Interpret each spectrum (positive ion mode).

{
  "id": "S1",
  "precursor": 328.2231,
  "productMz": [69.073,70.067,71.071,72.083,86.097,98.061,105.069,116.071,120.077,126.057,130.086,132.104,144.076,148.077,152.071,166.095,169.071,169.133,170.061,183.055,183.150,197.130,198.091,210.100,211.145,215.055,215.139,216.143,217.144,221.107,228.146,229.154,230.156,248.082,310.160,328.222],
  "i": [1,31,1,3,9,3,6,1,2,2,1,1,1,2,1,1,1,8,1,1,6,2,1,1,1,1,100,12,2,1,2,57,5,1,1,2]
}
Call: [M+H]+ of C16H29N3O4; a weak lead is CCC(C)C(NC(=O)C1CCCN1C(=O)C(N)C(C)C)C(=O)O or something close to it. Eluted at 3.0 min.
Structure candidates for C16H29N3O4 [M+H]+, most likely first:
CCC(C)C(NC(=O)C1CCCN1C(=O)C(N)C(C)C)C(=O)O (0.32)
Diprotin B, CC(C)CC(NC(=O)C1CCCN1C(=O)C(N)C(C)C)C(=O)O (0.21)
Ile-Pro-Val, CCC(C)C(N)C(=O)N1CCCC1C(=O)NC(C(=O)O)C(C)C (0.04)
none of these (0.43)
Annotated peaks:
86.097 C5H12N+
105.069 C8H9+
169.133 C9H17N2O+
183.150 C10H19N2O+
215.139 C10H19N2O3+
229.154 C11H21N2O3+ (C5H9NO lost)
328.222 precursor

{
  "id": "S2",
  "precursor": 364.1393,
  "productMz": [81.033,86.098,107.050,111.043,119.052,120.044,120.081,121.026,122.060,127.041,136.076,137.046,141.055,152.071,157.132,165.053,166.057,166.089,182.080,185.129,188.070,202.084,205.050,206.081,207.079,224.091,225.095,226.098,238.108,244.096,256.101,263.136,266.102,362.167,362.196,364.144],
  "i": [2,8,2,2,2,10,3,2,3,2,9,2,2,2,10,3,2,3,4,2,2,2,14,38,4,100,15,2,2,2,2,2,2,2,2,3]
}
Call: Ion formula probably C18H22NO7+. Eluted at 3.0 min.
Annotated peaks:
120.044 C7H6NO+
136.076 C8H10NO+
182.080 C9H12NO3+
205.050 C11H9O4+
206.081 C11H12NO3+
224.091 C11H14NO4+

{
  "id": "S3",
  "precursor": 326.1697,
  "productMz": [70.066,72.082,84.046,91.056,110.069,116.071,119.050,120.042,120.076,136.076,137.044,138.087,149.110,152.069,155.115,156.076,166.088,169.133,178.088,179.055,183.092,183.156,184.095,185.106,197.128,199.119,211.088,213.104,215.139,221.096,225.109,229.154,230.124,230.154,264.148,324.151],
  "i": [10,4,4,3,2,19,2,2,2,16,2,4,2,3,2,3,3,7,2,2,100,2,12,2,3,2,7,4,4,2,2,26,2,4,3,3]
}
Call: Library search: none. No confident formula. Low-mass fragments fit 169.133 C9H17N2O+, 136.076 C8H10NO+. Possible markers: 136.076 (tyrosine immonium). Eluted at 3.1 min.

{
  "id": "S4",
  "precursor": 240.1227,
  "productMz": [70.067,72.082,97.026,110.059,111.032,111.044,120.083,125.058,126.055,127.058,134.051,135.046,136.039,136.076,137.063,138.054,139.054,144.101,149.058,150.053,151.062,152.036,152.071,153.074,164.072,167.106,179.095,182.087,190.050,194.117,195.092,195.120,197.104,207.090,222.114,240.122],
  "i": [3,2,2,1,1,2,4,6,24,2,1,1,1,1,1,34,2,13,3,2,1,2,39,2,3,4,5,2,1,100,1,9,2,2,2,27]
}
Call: Ion C12H18NO4+, likely [M+H]+ of C12H17NO4; structure open. This scan alone may not settle the call. Eluted at 3.1 min.
Structure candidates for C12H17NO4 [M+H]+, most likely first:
CC1=C(C(=O)O)C(C(C)C)C(C(=O)O)=C(C)N1 (0.14)
CCCC1C(C(=O)O)=C(C)NC(C)=C1C(=O)O (0.09)
none of these (0.77)
Annotated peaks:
126.055 C6H8NO2+
138.054 C7H8NO2+
152.071 C8H10NO2+ (C4H8O2 lost)
167.106 C10H15O2+ (C2H3NO2 lost)
194.117 C11H16NO2+ (CH2O2 lost)
240.122 precursor

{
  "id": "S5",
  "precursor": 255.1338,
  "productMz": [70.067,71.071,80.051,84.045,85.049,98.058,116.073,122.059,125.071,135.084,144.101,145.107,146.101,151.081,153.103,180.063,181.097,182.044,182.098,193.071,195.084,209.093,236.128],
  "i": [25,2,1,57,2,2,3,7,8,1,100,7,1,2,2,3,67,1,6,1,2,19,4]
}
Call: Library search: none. No confident formula. Mass differences fit C2H6O to 209.093. Low-mass fragments fit 144.101 C7H14NO2+, 125.071 C6H9N2O+. Eluted at 3.1 min.

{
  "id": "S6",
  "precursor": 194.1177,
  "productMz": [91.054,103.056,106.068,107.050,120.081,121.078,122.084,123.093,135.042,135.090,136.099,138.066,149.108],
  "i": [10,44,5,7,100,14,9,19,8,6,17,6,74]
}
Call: Composition C11H16NO2+; not identified further. This scan alone may not settle the call. Eluted at 3.2 min.

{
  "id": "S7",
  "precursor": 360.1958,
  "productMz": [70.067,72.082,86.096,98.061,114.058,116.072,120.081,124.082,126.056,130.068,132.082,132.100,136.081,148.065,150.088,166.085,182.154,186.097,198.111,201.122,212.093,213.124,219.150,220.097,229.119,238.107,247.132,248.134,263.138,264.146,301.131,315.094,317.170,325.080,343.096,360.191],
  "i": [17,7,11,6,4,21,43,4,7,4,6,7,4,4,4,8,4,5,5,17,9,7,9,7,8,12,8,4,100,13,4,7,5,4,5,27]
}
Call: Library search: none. No confident formula. Low-mass fragments fit 120.081 C8H10N+, 86.096 C5H12N+. Possible markers: 120.081 (phenylalanine immonium). Eluted at 3.2 min.

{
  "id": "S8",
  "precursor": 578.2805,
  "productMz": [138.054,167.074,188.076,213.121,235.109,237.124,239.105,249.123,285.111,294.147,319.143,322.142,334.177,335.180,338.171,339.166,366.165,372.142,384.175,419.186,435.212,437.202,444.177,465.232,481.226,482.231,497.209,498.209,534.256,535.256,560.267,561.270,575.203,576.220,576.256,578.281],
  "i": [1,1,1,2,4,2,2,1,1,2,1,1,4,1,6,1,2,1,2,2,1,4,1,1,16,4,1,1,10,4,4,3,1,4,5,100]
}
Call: Ion C25H41N5NaO9+, likely [M+Na]+ of C25H41N5O9; structure open. Eluted at 3.2 min.
Annotated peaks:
213.121 C8H18N2NaO3+
239.105 C14H13N3O+•
249.123 C13H17N2O3+
294.147 C17H21NNaO2+
322.142 C18H21NNaO3+
338.171 C16H24N3O5+
339.166 C15H23N4O5+
372.142 C18H23NNaO6+
384.175 C15H27N3NaO7+
435.212 C22H31N2O7+
444.177 C22H26N3O7+
465.232 C20H34N4NaO7+
481.226 C20H34N4NaO8+ (C5H7NO lost)
578.281 precursor

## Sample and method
Source given for the study: food metagenome
Acquired on: maXis
Preparation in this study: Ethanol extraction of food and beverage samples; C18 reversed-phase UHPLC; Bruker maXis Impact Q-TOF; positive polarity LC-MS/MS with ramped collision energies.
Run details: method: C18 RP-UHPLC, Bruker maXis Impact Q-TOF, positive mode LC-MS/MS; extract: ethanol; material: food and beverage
Data set: Global Foodomics dataset 3500
